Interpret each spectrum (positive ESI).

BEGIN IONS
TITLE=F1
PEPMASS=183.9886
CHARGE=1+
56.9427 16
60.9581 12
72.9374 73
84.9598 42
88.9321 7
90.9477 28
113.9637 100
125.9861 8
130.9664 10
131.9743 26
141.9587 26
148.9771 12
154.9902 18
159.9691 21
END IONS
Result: Reads as inorganic or metal-containing ion. Elutes at 3.4 min.

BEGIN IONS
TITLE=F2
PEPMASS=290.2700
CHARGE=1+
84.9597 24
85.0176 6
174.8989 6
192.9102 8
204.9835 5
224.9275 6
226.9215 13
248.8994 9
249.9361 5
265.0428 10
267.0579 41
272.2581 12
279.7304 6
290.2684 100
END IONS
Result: The ion is C16H36NO3+. A better scan would help confirm this. Elutes at 3.5 min.

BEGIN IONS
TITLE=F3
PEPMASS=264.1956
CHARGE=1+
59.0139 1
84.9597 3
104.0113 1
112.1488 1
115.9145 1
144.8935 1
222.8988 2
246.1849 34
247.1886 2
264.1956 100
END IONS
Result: Likely formula C16H25NO2 ([M+H]+, ion C16H26NO2+). Elutes at 3.5 min.
Structure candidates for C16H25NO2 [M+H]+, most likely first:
  Fawcettimine, CC1CC2CC(=O)C3CCCN4CCCC23C4(O)C1, p=0.17
  Lycodoline, CC1CC2CC(=O)C3CCCN4CCCC2(O)C34C1, p=0.11
  CC1CC2CC3OC24C(O)CCN2CCCC3C24C1, p=0.07
  not listed, p=0.65
Assigned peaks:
  m/z 264.1956 C16H26NO2+ (precursor)
  m/z 246.1849 C16H24NO+ loss of H2O

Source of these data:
Mass spectrometer: Q Exactive
Run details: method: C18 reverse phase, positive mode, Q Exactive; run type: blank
Project: ONR Primary - plasma
